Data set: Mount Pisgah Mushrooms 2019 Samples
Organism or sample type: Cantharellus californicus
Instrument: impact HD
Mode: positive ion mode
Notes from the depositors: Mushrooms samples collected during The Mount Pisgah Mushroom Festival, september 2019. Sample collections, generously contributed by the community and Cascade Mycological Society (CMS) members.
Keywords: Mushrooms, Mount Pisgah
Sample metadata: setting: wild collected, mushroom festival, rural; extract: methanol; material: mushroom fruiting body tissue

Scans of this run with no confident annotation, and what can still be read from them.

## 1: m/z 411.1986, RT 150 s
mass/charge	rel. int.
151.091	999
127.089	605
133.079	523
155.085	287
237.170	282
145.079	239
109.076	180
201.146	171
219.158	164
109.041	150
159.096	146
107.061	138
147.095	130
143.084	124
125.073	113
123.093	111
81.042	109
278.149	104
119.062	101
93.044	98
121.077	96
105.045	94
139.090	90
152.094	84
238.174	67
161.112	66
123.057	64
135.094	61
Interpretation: Low-mass fragments fit 155.085 C12H11+, 109.076 C6H9N2+, 107.061 C6H7N2+.

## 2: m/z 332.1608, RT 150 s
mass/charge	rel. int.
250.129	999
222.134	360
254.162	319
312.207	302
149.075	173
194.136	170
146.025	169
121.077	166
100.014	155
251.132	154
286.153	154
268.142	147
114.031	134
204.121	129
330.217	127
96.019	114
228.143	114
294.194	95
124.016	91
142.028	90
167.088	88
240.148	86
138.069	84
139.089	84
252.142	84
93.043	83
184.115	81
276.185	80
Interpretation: Low-mass fragments fit 96.019 C3H2N3O+.

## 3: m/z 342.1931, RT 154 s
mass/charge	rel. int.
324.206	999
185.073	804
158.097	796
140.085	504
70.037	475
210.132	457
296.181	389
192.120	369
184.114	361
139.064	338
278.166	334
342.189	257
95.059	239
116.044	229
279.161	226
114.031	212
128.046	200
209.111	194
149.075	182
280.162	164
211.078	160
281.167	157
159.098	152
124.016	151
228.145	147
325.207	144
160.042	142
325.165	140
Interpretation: Losses from the precursor: NH3 to 325.165. Low-mass fragments fit 158.097 C11H12N+.

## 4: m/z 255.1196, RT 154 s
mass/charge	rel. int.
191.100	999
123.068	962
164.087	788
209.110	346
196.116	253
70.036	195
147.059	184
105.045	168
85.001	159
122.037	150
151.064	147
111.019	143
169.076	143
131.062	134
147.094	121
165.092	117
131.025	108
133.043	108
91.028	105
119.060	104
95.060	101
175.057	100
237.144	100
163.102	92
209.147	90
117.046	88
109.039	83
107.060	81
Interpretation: Low-mass fragments fit 119.060 C7H7N2+, 109.039 C5H5N2O+, 107.060 C6H7N2+, 95.060 C5H7N2+.

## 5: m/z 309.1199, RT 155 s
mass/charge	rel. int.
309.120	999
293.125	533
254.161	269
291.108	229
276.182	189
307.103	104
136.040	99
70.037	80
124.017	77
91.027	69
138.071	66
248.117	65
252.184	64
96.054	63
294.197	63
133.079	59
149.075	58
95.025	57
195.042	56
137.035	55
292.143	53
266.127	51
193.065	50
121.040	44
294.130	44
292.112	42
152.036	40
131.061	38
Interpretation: Losses from the precursor: H2O to 291.108.

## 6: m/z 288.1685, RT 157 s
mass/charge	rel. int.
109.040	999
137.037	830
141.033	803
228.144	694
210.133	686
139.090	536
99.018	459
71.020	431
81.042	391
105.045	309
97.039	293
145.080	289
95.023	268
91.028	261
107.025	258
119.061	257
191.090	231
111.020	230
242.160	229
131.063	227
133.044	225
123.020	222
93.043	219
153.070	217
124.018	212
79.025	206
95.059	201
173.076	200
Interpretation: Low-mass fragments fit 109.040 C5H5N2O+, 97.039 C4H5N2O+.

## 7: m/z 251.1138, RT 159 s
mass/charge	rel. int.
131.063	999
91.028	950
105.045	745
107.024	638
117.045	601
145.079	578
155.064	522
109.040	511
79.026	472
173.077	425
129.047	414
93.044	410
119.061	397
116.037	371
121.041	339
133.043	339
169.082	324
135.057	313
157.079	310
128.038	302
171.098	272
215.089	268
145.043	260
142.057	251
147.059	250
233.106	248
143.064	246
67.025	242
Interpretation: Low-mass fragments fit 119.061 C7H7N2+, 117.045 C7H5N2+, 105.045 C6H5N2+.

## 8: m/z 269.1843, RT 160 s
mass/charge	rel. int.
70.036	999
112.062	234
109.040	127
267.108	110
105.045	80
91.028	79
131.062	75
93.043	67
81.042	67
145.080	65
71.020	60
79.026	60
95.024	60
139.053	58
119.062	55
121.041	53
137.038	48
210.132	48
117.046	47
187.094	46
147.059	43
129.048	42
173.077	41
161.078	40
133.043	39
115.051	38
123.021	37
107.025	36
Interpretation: Low-mass fragments fit 95.024 C4H3N2O+.
